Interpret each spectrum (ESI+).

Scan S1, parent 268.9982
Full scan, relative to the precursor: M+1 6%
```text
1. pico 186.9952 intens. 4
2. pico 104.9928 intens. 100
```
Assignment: Probably not a sample metabolite as such: salt cluster ion, C6H9O6Na4+. Confidence 0.97. tR 16.7 min. Energy setting: 30.

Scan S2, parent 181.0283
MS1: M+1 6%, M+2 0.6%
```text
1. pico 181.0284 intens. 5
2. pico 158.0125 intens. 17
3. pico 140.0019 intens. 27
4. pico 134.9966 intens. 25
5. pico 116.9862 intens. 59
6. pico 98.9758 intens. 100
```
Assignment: Probably not a sample metabolite as such: calcium adduct ion, CaC6H9N2O2+. Confidence 0.89. tR 16.6 min. Energy setting: 30.

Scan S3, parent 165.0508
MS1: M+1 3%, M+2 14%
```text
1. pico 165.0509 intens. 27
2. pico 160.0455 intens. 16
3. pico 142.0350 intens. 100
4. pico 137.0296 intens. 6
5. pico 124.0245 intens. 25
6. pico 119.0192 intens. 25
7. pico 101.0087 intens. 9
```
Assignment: Probably not a sample metabolite as such: magnesium adduct ion, MgC6H9N2O2+. Confidence 0.94. tR 16.7 min. Energy setting: 30.

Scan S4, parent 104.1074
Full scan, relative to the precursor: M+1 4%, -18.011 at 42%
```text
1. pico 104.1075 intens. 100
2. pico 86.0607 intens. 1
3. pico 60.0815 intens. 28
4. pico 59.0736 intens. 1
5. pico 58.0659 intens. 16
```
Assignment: Losses from the precursor: C2H6O to 58.0659. Tentatively Choline, C[N+](C)(C)CCO (C5H14NO, [M]+). Class: Organonitrogen compounds. Confidence 0.62. tR 16.6 min. Energy setting: 30.
Chance of each structure for C5H14NO [M]+: 0.62 Choline, C[N+](C)(C)CCO; 0.38 not listed

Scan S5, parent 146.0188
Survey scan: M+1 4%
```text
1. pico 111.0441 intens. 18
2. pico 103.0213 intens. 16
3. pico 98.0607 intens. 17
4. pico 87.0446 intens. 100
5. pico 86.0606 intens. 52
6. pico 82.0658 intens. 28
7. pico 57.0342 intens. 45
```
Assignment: No formula scored well. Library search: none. tR 16.6 min. Energy setting: 30.

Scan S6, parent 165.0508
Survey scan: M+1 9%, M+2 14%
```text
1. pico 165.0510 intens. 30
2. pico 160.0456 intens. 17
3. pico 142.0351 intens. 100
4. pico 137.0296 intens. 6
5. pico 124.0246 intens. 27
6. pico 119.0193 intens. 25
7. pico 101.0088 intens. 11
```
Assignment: Probably not a sample metabolite as such: magnesium adduct ion, MgC6H9N2O2+. Confidence 0.94. tR 16.6 min. Energy setting: 30.

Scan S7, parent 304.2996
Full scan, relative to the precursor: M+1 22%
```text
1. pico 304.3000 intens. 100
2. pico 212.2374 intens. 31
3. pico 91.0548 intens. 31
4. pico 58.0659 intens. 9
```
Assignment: Fragments: 212.2374 C14H30N+, 91.0548 C7H7+, 58.0659 C3H8N+. Tentatively Benzododecinium, CCCCCCCCCCCC[N+](C)(C)Cc1ccccc1 or a related isomer (C21H38N, [M]+). Class: Benzene and substituted derivatives. Confidence 0.53. tR 16.6 min. Energy setting: 30.
Chance of each structure for C21H38N [M]+: 0.53 Benzododecinium, CCCCCCCCCCCC[N+](C)(C)Cc1ccccc1; 0.47 not listed

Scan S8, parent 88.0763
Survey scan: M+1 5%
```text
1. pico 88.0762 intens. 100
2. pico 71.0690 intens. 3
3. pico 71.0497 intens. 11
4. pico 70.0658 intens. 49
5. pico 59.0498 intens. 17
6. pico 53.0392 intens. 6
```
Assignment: Losses from the precursor: NH3 to 71.0497, H2O to 70.0658, H2O + NH3 to 53.0392. Fragments: 70.0658 C4H8N+, 59.0498 C3H7O+. Likely formula C4H9NO ([M+H]+, ion C4H10NO+). Confidence 0.87. tR 16.6 min. Energy setting: 30.
Chance of each structure for C4H9NO [M+H]+: 0.12 3-aminobut-3-en-2-ol, C=C(N)C(C)O; 0.04 1-aminobut-3-en-1-ol, C=CCC(N)O; 0.04 2-methylazetidin-2-ol, CC1(O)CCN1; 0.80 not listed

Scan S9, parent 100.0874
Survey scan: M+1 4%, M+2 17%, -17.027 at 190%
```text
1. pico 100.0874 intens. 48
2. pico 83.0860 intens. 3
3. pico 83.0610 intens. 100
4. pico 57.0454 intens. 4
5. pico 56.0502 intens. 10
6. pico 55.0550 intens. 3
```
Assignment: Losses from the precursor: NH3 to 83.0610. Peaks explained: 83.0610 C4H7N2+, 56.0502 C3H6N+. Likely formula C4H9N3 ([M+H]+, ion C4H10N3+). Confidence 0.80. tR 16.7 min. Energy setting: 30.

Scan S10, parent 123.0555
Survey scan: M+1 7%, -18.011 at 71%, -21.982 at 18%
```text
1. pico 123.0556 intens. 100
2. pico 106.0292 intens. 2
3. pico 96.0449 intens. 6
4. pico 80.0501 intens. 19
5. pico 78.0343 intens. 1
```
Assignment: Losses from the precursor: HCN to 96.0449, HNCO to 80.0501. Assigned ions: 106.0292 C6H4NO+, 96.0449 C5H6NO+, 80.0501 C5H6N+. Tentatively Nicotinamide, NC(=O)c1cccnc1 (C6H6N2O, [M+H]+). Class: Pyridines and derivatives. Confidence 0.64. tR 16.7 min. Energy setting: 30.
Chance of each structure for C6H6N2O [M+H]+: 0.64 Nicotinamide, NC(=O)c1cccnc1; 0.36 not listed

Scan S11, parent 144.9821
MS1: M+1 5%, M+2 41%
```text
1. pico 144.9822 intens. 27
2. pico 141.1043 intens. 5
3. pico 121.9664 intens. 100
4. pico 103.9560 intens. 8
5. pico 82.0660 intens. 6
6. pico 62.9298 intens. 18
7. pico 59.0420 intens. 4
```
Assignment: Reads as inorganic or metal-containing ion. Confidence 0.80. tR 16.6 min. Energy setting: 30.

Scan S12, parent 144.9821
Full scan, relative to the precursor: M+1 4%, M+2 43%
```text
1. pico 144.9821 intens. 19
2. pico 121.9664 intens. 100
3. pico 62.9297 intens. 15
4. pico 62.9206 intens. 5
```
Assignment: Reads as inorganic or metal-containing ion. A better scan would help confirm this. Confidence 0.78. tR 16.7 min. Energy setting: 30.

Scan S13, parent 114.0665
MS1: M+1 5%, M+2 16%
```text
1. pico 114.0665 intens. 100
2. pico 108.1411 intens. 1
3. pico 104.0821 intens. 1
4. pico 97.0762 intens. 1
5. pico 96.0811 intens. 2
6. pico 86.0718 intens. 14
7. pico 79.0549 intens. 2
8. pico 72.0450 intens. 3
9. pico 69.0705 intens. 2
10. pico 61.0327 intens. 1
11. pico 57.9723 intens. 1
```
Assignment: Losses from the precursor: CO to 86.0718. Fragments: 86.0718 C3H8N3+, 72.0450 C3H6NO+. Tentatively Creatinine, CN1CC(=O)NC1=N or a related isomer (C4H7N3O, [M+H]+). Class: Carboxylic acids and derivatives. Confidence 0.53. tR 16.6 min. Energy setting: 30.
Chance of each structure: 0.38 Creatinine, CN1CC(=O)NC1=N as [M+H]+; 0.07 Creatine, CN(CC(=O)O)C(=N)N as [M+H-H2O]+; 0.55 not listed

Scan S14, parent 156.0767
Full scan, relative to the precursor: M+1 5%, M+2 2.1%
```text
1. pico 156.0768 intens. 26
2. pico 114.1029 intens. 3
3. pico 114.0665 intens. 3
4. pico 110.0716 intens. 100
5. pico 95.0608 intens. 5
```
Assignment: Losses from the precursor: CH2O2 to 110.0716. Fragments: 110.0716 C5H8N3+, 95.0608 C5H7N2+. Likely histidine, NC(Cc1c[nH]cn1)C(=O)O (C6H9N3O2, [M+H]+). Class: Carboxylic acids and derivatives. Confidence 0.90. tR 16.7 min. Energy setting: 30.
Chance of each structure for C6H9N3O2 [M+H]+: 0.90 histidine, NC(Cc1c[nH]cn1)C(=O)O; 0.10 not listed

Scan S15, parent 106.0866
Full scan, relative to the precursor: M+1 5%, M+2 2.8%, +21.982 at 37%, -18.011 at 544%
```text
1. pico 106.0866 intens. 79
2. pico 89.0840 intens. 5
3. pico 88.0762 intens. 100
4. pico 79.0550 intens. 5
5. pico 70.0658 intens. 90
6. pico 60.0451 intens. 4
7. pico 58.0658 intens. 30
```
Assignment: Losses from the precursor: H2O to 88.0762, 2 H2O to 70.0658. Assigned ions: 88.0762 C4H10NO+, 70.0658 C4H8N+, 58.0658 C3H8N+. Tentatively Diethanolamine, OCCNCCO (C4H11NO2, [M+H]+). Confidence 0.62. tR 16.7 min. Energy setting: 30.
Chance of each structure for C4H11NO2 [M+H]+: 0.62 Diethanolamine, OCCNCCO; 0.38 not listed

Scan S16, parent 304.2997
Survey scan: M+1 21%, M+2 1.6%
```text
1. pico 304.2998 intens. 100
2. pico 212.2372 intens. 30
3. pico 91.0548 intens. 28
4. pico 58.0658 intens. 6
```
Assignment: Fragment formulas: 212.2372 C14H30N+, 91.0548 C7H7+, 58.0658 C3H8N+. Tentatively Benzododecinium, CCCCCCCCCCCC[N+](C)(C)Cc1ccccc1 or a related isomer (C21H38N, [M]+). Class: Benzene and substituted derivatives. Confidence 0.53. tR 16.7 min. Energy setting: 30.
Chance of each structure for C21H38N [M]+: 0.53 Benzododecinium, CCCCCCCCCCCC[N+](C)(C)Cc1ccccc1; 0.47 not listed

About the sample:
Organism: Mus musculus
Mass spectrometer: Thermo Q Exactive HF-X Orbitrap
Genotype: wild type
Material: Liver
Treatment: fed (control)
Method: HILIC positive mode
Extract: acetonitrile/methanol/water 4/4/2
This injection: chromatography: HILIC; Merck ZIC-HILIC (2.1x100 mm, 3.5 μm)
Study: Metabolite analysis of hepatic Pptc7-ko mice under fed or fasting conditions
